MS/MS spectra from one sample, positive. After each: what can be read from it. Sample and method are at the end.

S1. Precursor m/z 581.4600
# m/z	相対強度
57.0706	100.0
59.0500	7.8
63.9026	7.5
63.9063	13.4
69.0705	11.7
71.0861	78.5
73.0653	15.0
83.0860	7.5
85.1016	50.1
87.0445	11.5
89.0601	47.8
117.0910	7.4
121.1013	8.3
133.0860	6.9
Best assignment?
Low-mass fragments fit 117.0910 C6H13O2+, 89.0601 C4H9O2+, 87.0445 C4H7O2+, 85.1016 C6H13+, 83.0860 C6H11+, 73.0653 C4H9O+, 71.0861 C5H11+, 69.0705 C5H9+. Often a marker: 89.0601 (polyethylene glycol unit); isomers are possible. It comes off at 441 s.

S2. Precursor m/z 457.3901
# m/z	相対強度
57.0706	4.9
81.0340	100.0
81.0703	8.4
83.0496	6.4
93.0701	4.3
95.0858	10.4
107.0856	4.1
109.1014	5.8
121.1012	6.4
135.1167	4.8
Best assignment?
Low-mass fragments fit 109.1014 C8H13+, 95.0858 C7H11+, 83.0496 C5H7O+, 81.0703 C6H9+, 81.0340 C5H5O+. It comes off at 441 s.

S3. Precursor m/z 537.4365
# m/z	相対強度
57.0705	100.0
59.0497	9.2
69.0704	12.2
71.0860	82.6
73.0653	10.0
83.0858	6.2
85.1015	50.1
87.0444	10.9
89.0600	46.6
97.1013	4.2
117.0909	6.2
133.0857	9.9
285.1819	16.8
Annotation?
Low-mass fragments fit 117.0909 C6H13O2+, 89.0600 C4H9O2+, 87.0444 C4H7O2+, 85.1015 C6H13+, 83.0858 C6H11+, 73.0653 C4H9O+, 71.0860 C5H11+, 69.0704 C5H9+, 59.0497 C3H7O+, 57.0705 C4H9+. Often a marker: 89.0600 (polyethylene glycol unit); isomers are possible. It comes off at 441 s.

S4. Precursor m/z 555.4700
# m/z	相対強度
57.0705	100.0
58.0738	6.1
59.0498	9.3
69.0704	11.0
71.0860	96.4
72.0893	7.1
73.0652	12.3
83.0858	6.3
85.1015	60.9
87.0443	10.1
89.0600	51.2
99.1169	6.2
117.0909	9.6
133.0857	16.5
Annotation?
Low-mass fragments fit 117.0909 C6H13O2+, 99.1169 C7H15+, 89.0600 C4H9O2+, 87.0443 C4H7O2+, 85.1015 C6H13+, 83.0858 C6H11+, 73.0652 C4H9O+, 71.0860 C5H11+, 69.0704 C5H9+, 59.0498 C3H7O+, 57.0705 C4H9+. Often a marker: 89.0600 (polyethylene glycol unit); isomers are possible. It comes off at 441 s.

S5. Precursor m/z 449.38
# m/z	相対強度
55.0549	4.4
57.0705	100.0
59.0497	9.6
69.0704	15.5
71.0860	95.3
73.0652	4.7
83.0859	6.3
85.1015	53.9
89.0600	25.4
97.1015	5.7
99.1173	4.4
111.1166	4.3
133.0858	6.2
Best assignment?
Low-mass fragments fit 97.1015 C7H13+, 89.0600 C4H9O2+, 85.1015 C6H13+, 83.0859 C6H11+, 71.0860 C5H11+, 69.0704 C5H9+, 59.0497 C3H7O+, 57.0705 C4H9+. Often a marker: 89.0600 (polyethylene glycol unit); isomers are possible. It comes off at 441 s.

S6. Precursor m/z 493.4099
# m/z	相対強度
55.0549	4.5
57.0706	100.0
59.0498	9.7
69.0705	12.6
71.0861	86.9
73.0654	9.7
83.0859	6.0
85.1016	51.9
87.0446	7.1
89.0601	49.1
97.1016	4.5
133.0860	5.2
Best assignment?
Low-mass fragments fit 89.0601 C4H9O2+, 87.0446 C4H7O2+, 85.1016 C6H13+, 83.0859 C6H11+, 73.0654 C4H9O+, 71.0861 C5H11+, 69.0705 C5H9+. Often a marker: 89.0601 (polyethylene glycol unit); isomers are possible. It comes off at 444 s.

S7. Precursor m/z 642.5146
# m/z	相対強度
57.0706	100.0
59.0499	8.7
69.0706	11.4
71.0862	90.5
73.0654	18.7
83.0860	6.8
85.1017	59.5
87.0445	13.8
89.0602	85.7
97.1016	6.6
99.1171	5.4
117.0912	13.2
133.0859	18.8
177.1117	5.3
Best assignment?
Low-mass fragments fit 117.0912 C6H13O2+, 99.1171 C7H15+, 97.1016 C7H13+, 89.0602 C4H9O2+, 87.0445 C4H7O2+, 85.1017 C6H13+, 83.0860 C6H11+, 73.0654 C4H9O+, 71.0862 C5H11+. Often a marker: 89.0602 (polyethylene glycol unit); isomers are possible. It comes off at 445 s.

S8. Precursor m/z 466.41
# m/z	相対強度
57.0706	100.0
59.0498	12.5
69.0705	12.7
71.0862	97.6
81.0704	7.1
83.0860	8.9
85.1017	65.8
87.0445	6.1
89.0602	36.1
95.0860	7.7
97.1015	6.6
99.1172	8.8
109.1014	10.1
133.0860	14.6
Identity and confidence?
Low-mass fragments fit 109.1014 C8H13+, 99.1172 C7H15+, 97.1015 C7H13+, 95.0860 C7H11+, 89.0602 C4H9O2+, 87.0445 C4H7O2+, 85.1017 C6H13+, 83.0860 C6H11+, 81.0704 C6H9+, 71.0862 C5H11+, 69.0705 C5H9+. Often a marker: 89.0602 (polyethylene glycol unit); isomers are possible. It comes off at 446 s.

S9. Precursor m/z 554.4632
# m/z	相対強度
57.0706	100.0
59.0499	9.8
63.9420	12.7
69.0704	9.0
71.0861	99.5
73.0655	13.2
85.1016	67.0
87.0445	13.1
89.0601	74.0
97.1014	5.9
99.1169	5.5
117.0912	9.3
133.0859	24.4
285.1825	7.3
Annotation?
Low-mass fragments fit 117.0912 C6H13O2+, 99.1169 C7H15+, 97.1014 C7H13+, 89.0601 C4H9O2+, 87.0445 C4H7O2+, 85.1016 C6H13+, 73.0655 C4H9O+, 71.0861 C5H11+, 69.0704 C5H9+. Often a marker: 89.0601 (polyethylene glycol unit); isomers are possible. It comes off at 446 s.

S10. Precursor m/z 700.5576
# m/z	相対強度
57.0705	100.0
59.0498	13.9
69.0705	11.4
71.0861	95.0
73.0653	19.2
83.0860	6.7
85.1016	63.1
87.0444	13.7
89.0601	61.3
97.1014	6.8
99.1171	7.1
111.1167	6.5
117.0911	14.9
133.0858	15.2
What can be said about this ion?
Low-mass fragments fit 117.0911 C6H13O2+, 111.1167 C8H15+, 99.1171 C7H15+, 97.1014 C7H13+, 89.0601 C4H9O2+, 87.0444 C4H7O2+, 85.1016 C6H13+, 83.0860 C6H11+, 73.0653 C4H9O+, 71.0861 C5H11+, 69.0705 C5H9+, 59.0498 C3H7O+, 57.0705 C4H9+. Often a marker: 89.0601 (polyethylene glycol unit); isomers are possible. It comes off at 449 s.

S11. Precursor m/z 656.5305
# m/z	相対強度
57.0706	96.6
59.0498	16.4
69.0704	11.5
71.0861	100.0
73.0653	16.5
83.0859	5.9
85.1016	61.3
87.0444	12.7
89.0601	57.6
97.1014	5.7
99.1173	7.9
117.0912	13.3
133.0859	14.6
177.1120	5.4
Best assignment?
Low-mass fragments fit 117.0912 C6H13O2+, 99.1173 C7H15+, 97.1014 C7H13+, 89.0601 C4H9O2+, 87.0444 C4H7O2+, 85.1016 C6H13+, 83.0859 C6H11+, 73.0653 C4H9O+, 71.0861 C5H11+, 69.0704 C5H9+, 59.0498 C3H7O+. Often a marker: 89.0601 (polyethylene glycol unit); isomers are possible. It comes off at 451 s.

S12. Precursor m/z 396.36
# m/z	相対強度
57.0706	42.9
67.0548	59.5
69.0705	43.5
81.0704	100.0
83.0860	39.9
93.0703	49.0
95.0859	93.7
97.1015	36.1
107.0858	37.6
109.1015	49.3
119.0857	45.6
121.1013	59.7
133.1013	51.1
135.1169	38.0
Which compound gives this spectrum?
Low-mass fragments fit 119.0857 C9H11+, 109.1015 C8H13+, 107.0858 C8H11+, 97.1015 C7H13+, 95.0859 C7H11+, 93.0703 C7H9+, 83.0860 C6H11+, 81.0704 C6H9+, 69.0705 C5H9+, 67.0548 C5H7+. It comes off at 454 s.

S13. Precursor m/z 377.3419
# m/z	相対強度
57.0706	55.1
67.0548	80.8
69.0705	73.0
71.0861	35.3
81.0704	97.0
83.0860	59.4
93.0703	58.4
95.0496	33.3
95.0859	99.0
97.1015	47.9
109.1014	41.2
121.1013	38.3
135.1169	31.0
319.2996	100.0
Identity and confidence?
Low-mass fragments fit 109.1014 C8H13+, 97.1015 C7H13+, 95.0859 C7H11+, 95.0496 C6H7O+, 93.0703 C7H9+, 83.0860 C6H11+, 81.0704 C6H9+, 71.0861 C5H11+, 69.0705 C5H9+, 67.0548 C5H7+. It comes off at 454 s.

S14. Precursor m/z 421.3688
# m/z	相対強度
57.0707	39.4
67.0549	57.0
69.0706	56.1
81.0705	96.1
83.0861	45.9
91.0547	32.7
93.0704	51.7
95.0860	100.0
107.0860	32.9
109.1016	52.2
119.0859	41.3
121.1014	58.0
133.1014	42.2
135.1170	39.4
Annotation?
Low-mass fragments fit 119.0859 C9H11+, 109.1016 C8H13+, 107.0860 C8H11+, 95.0860 C7H11+, 93.0704 C7H9+, 91.0547 C7H7+, 83.0861 C6H11+, 81.0705 C6H9+. Often a marker: 91.0547 (benzyl or tropylium); isomers are possible. It comes off at 459 s.

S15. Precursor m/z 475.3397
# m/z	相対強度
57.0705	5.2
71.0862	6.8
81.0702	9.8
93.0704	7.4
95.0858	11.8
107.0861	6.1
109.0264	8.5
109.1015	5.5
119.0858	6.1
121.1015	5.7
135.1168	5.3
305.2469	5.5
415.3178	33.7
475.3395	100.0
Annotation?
Low-mass fragments fit 119.0858 C9H11+, 109.1015 C8H13+, 107.0861 C8H11+, 95.0858 C7H11+, 93.0704 C7H9+, 81.0702 C6H9+, 71.0862 C5H11+, 57.0705 C4H9+. It comes off at 461 s.

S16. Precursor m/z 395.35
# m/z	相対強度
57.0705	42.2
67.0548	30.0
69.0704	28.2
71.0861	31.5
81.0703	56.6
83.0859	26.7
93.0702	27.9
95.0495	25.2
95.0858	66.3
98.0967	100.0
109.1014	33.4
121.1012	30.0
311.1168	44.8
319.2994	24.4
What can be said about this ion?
Low-mass fragments fit 109.1014 C8H13+, 98.0967 C6H12N+, 95.0858 C7H11+, 95.0495 C6H7O+, 93.0702 C7H9+, 83.0859 C6H11+, 81.0703 C6H9+, 71.0861 C5H11+, 69.0704 C5H9+, 67.0548 C5H7+, 57.0705 C4H9+. It comes off at 469 s.

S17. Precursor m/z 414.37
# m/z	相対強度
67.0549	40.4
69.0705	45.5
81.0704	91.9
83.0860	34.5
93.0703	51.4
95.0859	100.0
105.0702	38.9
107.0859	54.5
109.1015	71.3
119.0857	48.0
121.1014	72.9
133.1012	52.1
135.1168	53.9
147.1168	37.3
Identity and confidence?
Low-mass fragments fit 147.1168 C11H15+, 119.0857 C9H11+, 109.1015 C8H13+, 107.0859 C8H11+, 105.0702 C8H9+, 95.0859 C7H11+, 93.0703 C7H9+, 83.0860 C6H11+, 81.0704 C6H9+, 69.0705 C5H9+, 67.0549 C5H7+. It comes off at 470 s.

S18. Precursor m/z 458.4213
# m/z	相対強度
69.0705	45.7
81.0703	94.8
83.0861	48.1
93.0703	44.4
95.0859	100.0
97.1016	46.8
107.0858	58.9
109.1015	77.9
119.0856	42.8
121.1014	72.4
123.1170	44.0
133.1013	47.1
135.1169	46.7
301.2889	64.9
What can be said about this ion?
Low-mass fragments fit 123.1170 C9H15+, 119.0856 C9H11+, 109.1015 C8H13+, 107.0858 C8H11+, 97.1016 C7H13+, 95.0859 C7H11+, 93.0703 C7H9+, 83.0861 C6H11+, 81.0703 C6H9+, 69.0705 C5H9+. It comes off at 470 s.

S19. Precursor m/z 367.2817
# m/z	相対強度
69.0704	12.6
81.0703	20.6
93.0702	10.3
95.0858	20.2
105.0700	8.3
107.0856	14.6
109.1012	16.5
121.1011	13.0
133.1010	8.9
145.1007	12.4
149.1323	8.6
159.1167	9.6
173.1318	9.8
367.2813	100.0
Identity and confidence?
Low-mass fragments fit 159.1167 C12H15+, 149.1323 C11H17+, 109.1012 C8H13+, 107.0856 C8H11+, 105.0700 C8H9+, 95.0858 C7H11+, 93.0702 C7H9+, 81.0703 C6H9+, 69.0704 C5H9+. It comes off at 477 s.

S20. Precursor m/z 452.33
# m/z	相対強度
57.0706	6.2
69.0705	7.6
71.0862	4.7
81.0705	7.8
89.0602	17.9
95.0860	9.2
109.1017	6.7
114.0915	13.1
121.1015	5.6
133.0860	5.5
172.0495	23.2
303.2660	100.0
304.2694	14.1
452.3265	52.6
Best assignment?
Low-mass fragments fit 114.0915 C6H12NO+, 109.1017 C8H13+, 95.0860 C7H11+, 89.0602 C4H9O2+, 81.0705 C6H9+, 69.0705 C5H9+. Often a marker: 89.0602 (polyethylene glycol unit); isomers are possible. It comes off at 481 s.

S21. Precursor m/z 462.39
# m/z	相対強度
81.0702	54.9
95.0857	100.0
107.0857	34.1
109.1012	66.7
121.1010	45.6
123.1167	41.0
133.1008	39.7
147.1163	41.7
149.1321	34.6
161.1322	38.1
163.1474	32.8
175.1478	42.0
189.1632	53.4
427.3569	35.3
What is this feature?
Low-mass fragments fit 161.1322 C12H17+, 149.1321 C11H17+, 123.1167 C9H15+, 109.1012 C8H13+, 107.0857 C8H11+, 95.0857 C7H11+, 81.0702 C6H9+. It comes off at 485 s.

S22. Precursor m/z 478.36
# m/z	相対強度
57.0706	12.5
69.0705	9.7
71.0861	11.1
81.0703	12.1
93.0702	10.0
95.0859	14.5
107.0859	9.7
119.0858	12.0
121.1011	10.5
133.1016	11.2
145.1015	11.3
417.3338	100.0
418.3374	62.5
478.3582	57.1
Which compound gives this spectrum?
Low-mass fragments fit 145.1015 C11H13+, 119.0858 C9H11+, 107.0859 C8H11+, 95.0859 C7H11+, 93.0702 C7H9+, 81.0703 C6H9+, 71.0861 C5H11+, 69.0705 C5H9+. It comes off at 486 s.

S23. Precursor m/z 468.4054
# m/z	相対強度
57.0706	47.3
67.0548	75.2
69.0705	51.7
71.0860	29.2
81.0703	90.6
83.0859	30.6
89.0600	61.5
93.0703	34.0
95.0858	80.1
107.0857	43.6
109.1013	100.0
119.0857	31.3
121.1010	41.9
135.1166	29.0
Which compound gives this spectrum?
Low-mass fragments fit 119.0857 C9H11+, 109.1013 C8H13+, 107.0857 C8H11+, 95.0858 C7H11+, 93.0703 C7H9+, 89.0600 C4H9O2+, 83.0859 C6H11+, 81.0703 C6H9+, 71.0860 C5H11+, 69.0705 C5H9+, 67.0548 C5H7+. Often a marker: 89.0600 (polyethylene glycol unit); isomers are possible. It comes off at 494 s.

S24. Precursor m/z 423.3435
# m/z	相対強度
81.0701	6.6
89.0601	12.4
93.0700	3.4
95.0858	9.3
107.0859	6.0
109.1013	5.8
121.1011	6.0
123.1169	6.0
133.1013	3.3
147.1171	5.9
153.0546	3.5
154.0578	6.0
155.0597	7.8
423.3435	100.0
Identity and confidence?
Low-mass fragments fit 153.0546 C8H9O3+, 147.1171 C11H15+, 123.1169 C9H15+, 109.1013 C8H13+, 107.0859 C8H11+, 95.0858 C7H11+, 93.0700 C7H9+, 89.0601 C4H9O2+, 81.0701 C6H9+. Often a marker: 89.0601 (polyethylene glycol unit); isomers are possible. It comes off at 531 s.

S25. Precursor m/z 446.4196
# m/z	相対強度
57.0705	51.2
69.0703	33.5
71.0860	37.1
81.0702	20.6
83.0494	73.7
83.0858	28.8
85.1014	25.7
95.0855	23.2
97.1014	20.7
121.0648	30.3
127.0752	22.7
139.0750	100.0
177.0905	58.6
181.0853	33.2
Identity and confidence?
Low-mass fragments fit 127.0752 C7H11O2+, 121.0648 C8H9O+, 97.1014 C7H13+, 95.0855 C7H11+, 85.1014 C6H13+, 83.0858 C6H11+, 83.0494 C5H7O+, 81.0702 C6H9+, 71.0860 C5H11+, 69.0703 C5H9+, 57.0705 C4H9+. It comes off at 531 s.

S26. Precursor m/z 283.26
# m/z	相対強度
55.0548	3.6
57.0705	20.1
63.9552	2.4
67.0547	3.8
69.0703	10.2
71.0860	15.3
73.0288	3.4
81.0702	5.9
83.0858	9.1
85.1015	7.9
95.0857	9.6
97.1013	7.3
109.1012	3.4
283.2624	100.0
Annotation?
Low-mass fragments fit 83.0858 C6H11+, 81.0702 C6H9+, 73.0288 C3H5O2+, 71.0860 C5H11+, 69.0703 C5H9+, 67.0547 C5H7+, 57.0705 C4H9+, 55.0548 C4H7+. It comes off at 532 s.

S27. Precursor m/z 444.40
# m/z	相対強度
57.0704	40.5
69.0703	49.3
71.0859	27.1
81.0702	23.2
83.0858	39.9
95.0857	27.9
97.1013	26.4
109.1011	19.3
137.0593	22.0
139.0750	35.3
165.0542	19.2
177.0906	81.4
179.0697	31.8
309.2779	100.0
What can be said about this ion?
Low-mass fragments fit 109.1011 C8H13+, 97.1013 C7H13+, 95.0857 C7H11+, 83.0858 C6H11+, 81.0702 C6H9+, 71.0859 C5H11+, 69.0703 C5H9+, 57.0704 C4H9+. It comes off at 532 s.

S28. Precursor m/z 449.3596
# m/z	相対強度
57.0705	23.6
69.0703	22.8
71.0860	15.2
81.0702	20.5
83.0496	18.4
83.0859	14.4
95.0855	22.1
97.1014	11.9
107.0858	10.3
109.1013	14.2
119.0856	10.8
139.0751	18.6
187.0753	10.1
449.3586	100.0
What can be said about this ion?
Low-mass fragments fit 119.0856 C9H11+, 109.1013 C8H13+, 107.0858 C8H11+, 97.1014 C7H13+, 95.0855 C7H11+, 83.0859 C6H11+, 83.0496 C5H7O+, 81.0702 C6H9+, 71.0860 C5H11+, 69.0703 C5H9+, 57.0705 C4H9+. It comes off at 532 s.

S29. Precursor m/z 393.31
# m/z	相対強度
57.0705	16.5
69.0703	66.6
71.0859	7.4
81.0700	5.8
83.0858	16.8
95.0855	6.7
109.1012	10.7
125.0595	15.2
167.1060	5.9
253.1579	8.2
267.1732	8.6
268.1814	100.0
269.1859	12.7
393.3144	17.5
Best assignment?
Low-mass fragments fit 125.0595 C7H9O2+, 109.1012 C8H13+, 95.0855 C7H11+, 83.0858 C6H11+, 81.0700 C6H9+, 71.0859 C5H11+, 69.0703 C5H9+, 57.0705 C4H9+. It comes off at 538 s.

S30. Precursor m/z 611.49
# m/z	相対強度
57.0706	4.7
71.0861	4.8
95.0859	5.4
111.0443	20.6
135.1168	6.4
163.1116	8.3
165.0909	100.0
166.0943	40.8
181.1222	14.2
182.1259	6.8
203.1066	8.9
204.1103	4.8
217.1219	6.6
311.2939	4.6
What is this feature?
Low-mass fragments fit 163.1116 C11H15O+, 111.0443 C6H7O2+, 95.0859 C7H11+. It comes off at 564 s.

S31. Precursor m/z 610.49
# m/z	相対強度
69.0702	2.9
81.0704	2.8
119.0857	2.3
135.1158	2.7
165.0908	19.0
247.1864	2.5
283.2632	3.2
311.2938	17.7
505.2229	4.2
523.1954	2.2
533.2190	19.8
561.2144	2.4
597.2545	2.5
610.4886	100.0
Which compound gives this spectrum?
Low-mass fragments fit 119.0857 C9H11+, 81.0704 C6H9+, 69.0702 C5H9+. It comes off at 645 s.

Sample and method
Species: Euphorbiaceae
Mass spectrometer: Q-Exactive Plus
Preparation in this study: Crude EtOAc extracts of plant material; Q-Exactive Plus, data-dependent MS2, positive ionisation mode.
Sample: material: plant crude extract; method: Q-Exactive Plus, ddMS2, positive mode; extract: ethyl acetate; setting: New Caledonia
Title: New Caledonian Euphorbiaceae part1
Accession: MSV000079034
